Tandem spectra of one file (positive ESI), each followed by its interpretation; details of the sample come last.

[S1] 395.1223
strong (>30%): 395.1209 [precursor]
medium (5-30%): 363.0954 [C18H16N2NaO5+ (CH4O lost)] 381.1052 [C18H18N2NaO6+ (CH2 lost)] 193.0105 [C7H6NaO5+] 293.0890 [C15H14N2NaO3+ (C4H6O3 lost)] 335.1002 [C17H16N2NaO4+ (C2H4O2 lost)]
weak (<5%): 353.1109 [C17H18N2NaO5+ (C2H2O lost)] 267.1115 [C14H16N2NaO2+ (C5H4O4 lost)] 245.0287 [C10H8NNaO5+•] 161.8075 306.3708 127.8353 308.9972 108.0360
ID: C19H20N2NaO6+; most likely C19H20N2O6 as [M+Na]+. No structure assigned. This ion alone may not settle the call. Confidence 0.72. Retention time: 228 s.

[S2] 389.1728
strong (>30%): 357.1452 [C19H21N2O5+ (CH4O lost)] 325.1189 [C18H17N2O4+ (C2H8O2 lost)]
medium (5-30%): 297.1227 [C17H17N2O3+ (C3H8O3 lost)] 269.1283 [C16H17N2O2+ (C4H8O4 lost)] 329.1499 [C18H21N2O4+ (C2H4O2 lost)] 188.1068 [C12H14NO+] 305.1136 [C15H17N2O5+ (C5H8O lost)] 389.1740 [precursor] 241.1344 [C15H17N2O+ (C5H8O5 lost)] 287.1029 [C15H15N2O4+ (C5H10O2 lost)] 187.0996 357.1087
weak (<5%): 279.1126 [C17H15N2O2+ (C3H10O4 lost)] 329.1146 [C17H17N2O5+ (C3H8O lost)] 150.0921 159.1048 204.0670 213.1030 120.0811 361.1749 251.1168 186.0917 157.8028 223.1248 77.9695 183.2227
ID: Ion formula probably C20H25N2O6+. Confidence 0.72. Retention time: 229 s.

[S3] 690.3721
strong (>30%): 493.2800 [C27H41O8+ (C6H15NO6 lost)] 211.1329 [C12H19O3+] 283.1540 [C15H23O5+] 193.1225 [C12H17O2+] 285.1695 [C15H25O5+] 81.0337 [C5H5O+]
medium (5-30%): 163.1119 [C11H15O+] 145.1016 [C11H13+] 83.0856 [C6H11+] 475.2690 95.0492 [C6H7O+] 175.1122 [C12H15O+] 135.1171 [C10H15+] 93.0699 [C7H9+] 105.0701 [C8H9+] 81.0702 [C6H9+] 121.1014 [C9H13+] 157.1014 [C12H13+] 147.1171 [C11H15+] 209.1175 [C12H17O3+] 79.0544 [C6H7+] 91.0541 [C7H7+] 173.0960 [C12H13O+] 215.1064 [C14H15O2+] 131.0853 [C10H11+] 85.0286 [C4H5O2+] 111.0804 [C7H11O+] 119.0855 [C9H11+]
ID: Tentatively the lipid MGDG 24:5;O4 (C33H52O14, [M+NH4]+). Confidence 0.51. Retention time: 235 s.

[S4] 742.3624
strong (>30%): 215.1071 [C14H15O2+] 233.1174 [C14H17O3+] 173.0962 [C12H13O+] 205.1226 [C13H17O2+] 145.1008 [C11H13+] 187.1122 [C13H15O+]
medium (5-30%): 159.1171 [C12H15+] 209.1534 [C13H21O2+] 121.0653 [C8H9O+] 337.1277 [C17H21O7+] 105.0700 [C8H9+] 355.1403 [C17H23O8+] 197.0968 [C14H13O+] 133.0650 [C9H9O+] 206.1256 127.0393 [C6H7O3+] 499.1839 109.1010 [C8H13+] 105.0183 [C3H5O4+] 133.1019 [C10H13+] 95.0858 [C7H11+] 93.0699 [C7H9+] 131.0858 [C10H11+]
weak (<5%): 216.1108 125.0598 [C7H9O2+] 97.0652 [C6H9O+] 199.8378 160.1047
ID: Ion formula probably C36H56NO15+. A better scan would help confirm this. Confidence 0.72. Retention time: 229 s.

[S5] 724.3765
strong (>30%): 301.1646 [C15H25O6+] 527.2859 [C27H43O10+ (C6H15NO6 lost)]
medium (5-30%): 227.1290 125.0962 [C8H13O+] 127.0389 [C6H7O3+] 81.0701 [C6H9+] 157.0863 [C8H13O3+] 189.1122 [C9H17O4+] 79.0544 [C6H7+] 81.0336 [C5H5O+] 109.1014 [C8H13+] 85.0286 [C4H5O2+] 129.0548 [C6H9O3+] 97.1014 [C7H13+] 173.0961 [C12H13O+] 199.1328 [C11H19O3+] 163.1121 [C11H15O+] 105.0181 [C3H5O4+] 233.1170 [C14H17O3+] 95.0493 [C6H7O+] 83.0493 [C5H7O+] 119.0855 [C9H11+] 193.1225 [C12H17O2+] 93.0701 [C7H9+] 91.0544 [C7H7+] 97.0284 [C5H5O2+] 215.1066 [C14H15O2+] 135.1165 [C10H15+]
ID: C33H58NO16+; most likely C33H54O16 as [M+NH4]+. No structure assigned. Confidence 0.83. Retention time: 237 s.

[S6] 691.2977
strong (>30%): 534.2234 [C29H32N3O7+ (C7H11NO3 lost)] 472.1503 [C26H22N3O6+] 535.2316
medium (5-30%): 502.1965 [C28H28N3O6+ (C8H15NO4 lost)] 397.1393 [C21H21N2O6+] 552.2346 [C29H34N3O8+ (C7H9NO2 lost)] 150.0914 [C9H12NO+] 454.1393 [C26H20N3O5+] 641.2618 [C35H37N4O8+ (CH6O2 lost)] 339.1336 [C19H19N2O4+] 351.0986 [C19H15N2O5+] 293.0921 [C17H13N2O3+] 365.1129 [C20H17N2O5+] 462.2033 [C26H28N3O5+] 609.2310 504.1723 520.2095 383.1245 [C20H19N2O6+] 474.2018 [C27H28N3O5+] 307.1054 385.1405 [C20H21N2O6+] 309.1250
weak (<5%): 366.1217 398.1487 [C24H20N3O3+] 623.2485 [C35H35N4O7+ (CH8O3 lost)] 426.1456 [C25H20N3O4+] 325.1172 [C18H17N2O4+] 503.2042 [C25H31N2O9+ (C11H12N2O lost)]
ID: Ion formula probably C36H43N4O10+. Confidence 0.59. Retention time: 231 s.

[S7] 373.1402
strong (>30%): 289.1181 [C15H17N2O4+ (C4H4O2 lost)] 341.1135 [C18H17N2O5+ (CH4O lost)] 271.1076 [C15H15N2O3+ (C4H6O3 lost)]
medium (5-30%): 243.1127 [C14H15N2O2+ (C5H6O4 lost)] 261.1238 [C14H17N2O3+ (C5H4O3 lost)] 313.1177 [C17H17N2O4+ (C2H4O2 lost)] 203.1180 [C12H15N2O+ (C7H6O5 lost)] 150.0912 [C9H12NO+] 148.0755 [C9H10NO+] 373.1401 [precursor] 136.0398 [C7H6NO2+] 222.0399 [C10H8NO5+ (C9H13NO lost)] 206.0454 [C10H8NO4+ (C9H13NO2 lost)] 210.0762 [C10H12NO4+ (C9H9NO2 lost)] 245.1288 [C14H17N2O2+ (C5H4O4 lost)] 236.0561 [C11H10NO5+ (C8H11NO lost)] 108.0808 [C7H10N+] 120.0809 [C8H10N+] 136.0754 [C8H10NO+] 200.1071 [C13H14NO+ (C6H7NO5 lost)]
weak (<5%): 122.0966 138.0915 341.0719 331.1279 214.0737
ID: C19H21N2O6+; most likely C19H20N2O6 as [M+H]+. No structure assigned. Confidence 0.78. Retention time: 228 s.

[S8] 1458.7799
strong (>30%): 481.2951 [C30H41O5+] 499.3054 [C30H43O6+] 463.2844 [C30H39O4+]
medium (5-30%): 95.0492 [C6H7O+] 161.0962 [C11H13O+] 97.0649 [C6H9O+] 189.1275 [C13H17O+] 111.0805 [C7H11O+] 175.1118 [C12H15O+] 159.1169 [C12H15+] 445.2743 [C30H37O3+] 241.1587 [C17H21O+] 421.2737 [C28H37O3+] 147.1168 [C11H15+] 265.1947 [C20H25+] 231.1016 [C14H15O3+] 137.0961 [C9H13O+] 325.2162 [C22H29O2+] 145.1011 [C11H13+] 187.1119 [C13H15O+] 151.1119 [C10H15O+] 139.0754 [C8H11O2+] 161.1325 [C12H17+]
weak (<5%): 171.1170 [C13H15+] 123.0805 [C8H11O+] 307.2048 [C22H27O+] 133.1012 [C10H13+] 163.1118 [C11H15O+]
ID: Tentatively Cucurbitacin B 2-O-beta-D-glucoside, CC(=O)OC(C)(C)C=CC(=O)C(C)(O)C1C(O)CC2(C)C3CC=C4C(CC(OC5OC(CO)C(O)C(O)C5O)C(=O)C4(C)C)C3(C)C(=O)CC12C or a related isomer (C38H56O13, [2M+NH4]+). This ion alone may not settle the call. Confidence 0.67. Retention time: 222 s.

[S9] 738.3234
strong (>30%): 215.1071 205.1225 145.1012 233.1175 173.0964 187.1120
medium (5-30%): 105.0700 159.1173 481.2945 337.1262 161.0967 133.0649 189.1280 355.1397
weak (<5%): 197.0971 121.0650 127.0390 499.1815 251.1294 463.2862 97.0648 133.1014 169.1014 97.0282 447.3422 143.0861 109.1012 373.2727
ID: Fragments with one fitting formula: 159.1173 C12H15+, 145.1012 C11H13+, 105.0700 C8H9+. Formula candidates: C38H48N3O12+ (score 0.12, explains 95%). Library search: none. Retention time: 233 s.

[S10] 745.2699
strong (>30%): 578.1751 391.0904 [C19H16N2NaO6+] 423.1164 422.1096 [C19H20NO10+] 390.0829 [C18H16NO9+] 574.1792 [C28H29N3NaO9+ (C8H13NO3 lost)]
medium (5-30%): 347.0995 363.0956 [C18H16N2NaO5+] 329.0884 [C15H13N4O5+] 421.1018 597.3022 179.0553 [C6H11O6+] 346.0946 [C21H13N3NaO+] 557.2195 525.1866 332.0759 [C16H14NO7+] 407.0859 314.0639 [C14H13NNaO6+] 685.3535 701.3170 588.1959 317.0924 [C19H13N2O3+] 331.0676 [C14H11N4O6+] 466.1738 [C26H25N3NaO4+] 150.0917 [C9H12NO+] 713.2780 641.2921 556.2009
ID: Ion formula probably C36H42N4NaO12+. This ion alone may not settle the call. Confidence 0.76. Retention time: 217 s.

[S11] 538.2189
strong (>30%): 353.1136 [C19H17N2O5+ (C9H15NO3 lost)] 538.2191 [precursor] 506.1926 [C27H28N3O7+ (CH4O lost)]
medium (5-30%): 166.0864 [C9H12NO2+] 385.1401 [C20H21N2O6+ (C8H11NO2 lost)] 338.0901 [C18H14N2O5+•] 138.0915 [C8H12NO+] 373.1399 [C19H21N2O6+ (C9H11NO2 lost)] 309.1234 [C18H17N2O3+] 335.1024 [C19H15N2O4+] 279.0762 [C16H11N2O3+] 110.0965 [C7H12N+] 341.1136 [C18H17N2O5+ (C10H15NO3 lost)] 294.0987 325.1183 [C18H17N2O4+] 255.1379 [C17H19O2+] 293.0911 [C17H13N2O3+] 307.1066 [C18H15N2O3+] 120.0807 [C8H10N+]
weak (<5%): 265.0978 [C16H13N2O2+] 266.1048 280.0843 310.0951 297.1220 279.1127 96.0809 281.1276 488.1816
ID: C28H32N3O8+; most likely C28H31N3O8 as [M+H]+. No structure assigned. Confidence 0.83. Retention time: 227 s.

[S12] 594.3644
strong (>30%): 499.3058 [C30H43O6+ (C2H9NO3 lost)] 111.0806 [C7H11O+]
medium (5-30%): 481.2959 [C30H41O5+ (C2H11NO4 lost)] 387.2177 [C23H31O5+] 369.2069 341.2113 [C22H29O3+] 139.0754 [C8H11O2+] 165.0911 [C10H13O2+] 323.2004 [C22H27O2+] 85.0286 [C4H5O2+] 283.1684 [C19H23O2+] 123.0804 [C8H11O+]
weak (<5%): 183.1164 [C14H15+] 135.0808 [C9H11O+] 499.2361 107.0854 327.1935 315.1962 309.1848 499.3797 97.0285 281.1886 95.0855 171.1176 137.0964 173.1333 97.0647 109.1014
ID: Tentatively CC(=O)OC(C)(C)C=CC(=O)C(C)(O)C1C(O)CC2(C)C3C(O)C=C4C(CC(O)C(O)C4(C)C)C3(C)C(=O)CC12C or a related isomer (C32H48O9, [M+NH4]+). Class: Steroids and steroid derivatives. Confidence 0.50. Retention time: 222 s.
Possible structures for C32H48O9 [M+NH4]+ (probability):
0.34 CC(=O)OC(C)(C)C=CC(=O)C(C)(O)C1C(O)CC2(C)C3C(O)C=C4C(CC(O)C(O)C4(C)C)C3(C)C(=O)CC12C
0.05 CC(=O)OC1C(C(C)(O)C(=O)C=CC(C)(C)O)C2(C)CC(=O)C3(C)C4CC(O)C(O)C(C)(C)C4=CCC3C2(C)C1O
0.04 CC(=O)OC(C)(C)C=CC(=O)C(C)(O)C1C(O)CC2(C)C3CC=C(C(C)C)C(CC(=O)CO)C3(CO)C(=O)CC12C
0.04 CC(=O)OC1C(O)C(C(C)(O)C(=O)C=CC(C)(C)O)C2(C)CC(=O)C3(C)C4CC(O)C(O)C(C)(C)C4=CCC3C12C
0.53 something else

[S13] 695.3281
strong (>30%): 695.3248 [precursor]
medium (5-30%): 469.2055 467.1902
weak (<5%): 482.1687 541.1801 97.0283 [C5H5O2+] 573.2092 243.0831 [C9H16NaO6+] 163.1115 [C11H15O+] 329.0889 119.0855 [C9H11+] 81.0702 [C6H9+] 193.1217 [C12H17O2+] 101.0229 [C4H5O3+] 79.0545 [C6H7+] 85.0287 [C4H5O2+] 81.0336 [C5H5O+] 379.2576 540.2405 570.7071 91.0389 [C3H7O3+] 91.0544 [C7H7+] 131.0857 [C10H11+] 95.0482 [C6H7O+] 299.2251 83.0854 [C6H11+] 457.6996 211.7864
ID: C33H52NaO14+; most likely C33H52O14 as [M+Na]+. No structure assigned. This ion alone may not settle the call. Confidence 0.80. Retention time: 236 s.

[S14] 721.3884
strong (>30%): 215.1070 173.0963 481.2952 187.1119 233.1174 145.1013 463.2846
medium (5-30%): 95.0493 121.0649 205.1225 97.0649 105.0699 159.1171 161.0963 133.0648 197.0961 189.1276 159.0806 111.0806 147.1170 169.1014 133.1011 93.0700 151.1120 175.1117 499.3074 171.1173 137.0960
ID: Fragments with one fitting formula: 171.1173 C13H15+, 169.1014 C13H13+, 159.1171 C12H15+, 151.1120 C10H15O+, 147.1170 C11H15+, 145.1013 C11H13+, 137.0960 C9H13O+, 133.1011 C10H13+, 121.0649 C8H9O+, 111.0806 C7H11O+, 105.0699 C8H9+, 97.0649 C6H9O+, 95.0493 C6H7O+, 93.0700 C7H9+. Formula candidates: C42H58O8P+ (score 0.08, explains 100%). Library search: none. Retention time: 223 s.

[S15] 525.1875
strong (>30%): 166.0865 [C9H12NO2+] 138.0913 [C8H12NO+] 372.1084 [C19H18NO7+ (C8H11NO2 lost)]
medium (5-30%): 340.0818 [C18H14NO6+ (C9H15NO3 lost)] 110.0967 [C7H12N+] 312.0863 [C17H14NO5+] 96.0808 [C6H10N+] 120.0805 [C8H10N+] 136.0755 [C8H10NO+]
weak (<5%): 108.0806 [C7H10N+] 322.0724 294.0773 227.9979 148.0761 419.1595 360.1076 507.1844 85.0283 241.0961 242.0800
ID: Ion formula probably C27H29N2O9+. Confidence 0.66. Retention time: 217 s.

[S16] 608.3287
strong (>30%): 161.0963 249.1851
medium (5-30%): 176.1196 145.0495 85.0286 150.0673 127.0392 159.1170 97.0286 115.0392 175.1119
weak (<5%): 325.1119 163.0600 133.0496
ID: Formula candidates: C28H50NO13+ (score 0.71, explains 98%). Top candidate: [M+NH4]+ of C28H46O13. Under C28H50NO13+: peaks explained: 325.1119 C12H21O10+, 249.1851 C16H25O2+, 175.1119 C12H15O+, 161.0963 C11H13O+, 159.1170 C12H15+, 145.0495 C6H9O4+, 127.0392 C6H7O3+, 115.0392 C5H7O3+, 97.0286 C5H5O2+, 85.0286 C4H5O2+. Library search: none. Retention time: 235 s.

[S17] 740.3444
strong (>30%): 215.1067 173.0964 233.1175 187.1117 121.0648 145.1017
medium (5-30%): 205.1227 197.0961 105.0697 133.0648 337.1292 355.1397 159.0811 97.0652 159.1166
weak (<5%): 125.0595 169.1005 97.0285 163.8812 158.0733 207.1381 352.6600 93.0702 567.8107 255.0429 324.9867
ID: Fragments with one fitting formula: 159.1166 C12H15+, 145.1017 C11H13+, 121.0648 C8H9O+, 105.0697 C8H9+, 97.0652 C6H9O+. Formula candidates: C43H50NO10+ (score 0.42, explains 95%). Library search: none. Retention time: 234 s.

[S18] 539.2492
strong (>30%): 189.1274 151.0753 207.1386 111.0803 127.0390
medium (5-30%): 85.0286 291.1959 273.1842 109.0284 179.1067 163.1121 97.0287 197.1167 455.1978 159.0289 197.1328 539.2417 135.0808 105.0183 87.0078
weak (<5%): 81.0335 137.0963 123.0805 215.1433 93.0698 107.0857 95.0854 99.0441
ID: Formula candidates: C27H39O11+ (score 0.84, explains 97%). Top candidate: [M+H]+ of C27H38O11. Under C27H39O11+: main product ions: 291.1959 C18H27O3+, 273.1842 C18H25O2+, 207.1386 C13H19O2+, 197.1328 C15H17+, 197.1167 C11H17O3+, 189.1274 C13H17O+, 179.1067 C11H15O2+, 163.1121 C11H15O+, 159.0289 C6H7O5+, 151.0753 C9H11O2+, 135.0808 C9H11O+, 127.0390 C6H7O3+, 111.0803 C7H11O+, 109.0284 C6H5O2+, 105.0183 C3H5O4+, 97.0287 C5H5O2+, 87.0078 C3H3O3+, 85.0286 C4H5O2+, 81.0335 C5H5O+. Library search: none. Retention time: 219 s.

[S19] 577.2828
strong (>30%): 533.2935 [C24H46NaO11+ (CO2 lost)] 577.2841 [precursor] 329.2304 [C16H34NaO5+]
medium (5-30%): 491.2828 [C22H44NaO10+ (C3H2O3 lost)] 357.2253 [C17H34NaO6+] 473.2726 [C22H42NaO9+ (C3H4O4 lost)]
weak (<5%): 85.0286 311.2202 127.0391
ID: C25H46NaO13+; most likely C25H46O13 as [M+Na]+. No structure assigned. Confidence 0.76. Retention time: 227 s.

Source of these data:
Species: Cucumis melo
Instrument: Q Exactive
Sample metadata: treatment: uninoculated control; material: leaf 5
Study: bacterized plants
Tags: Bacterized plants
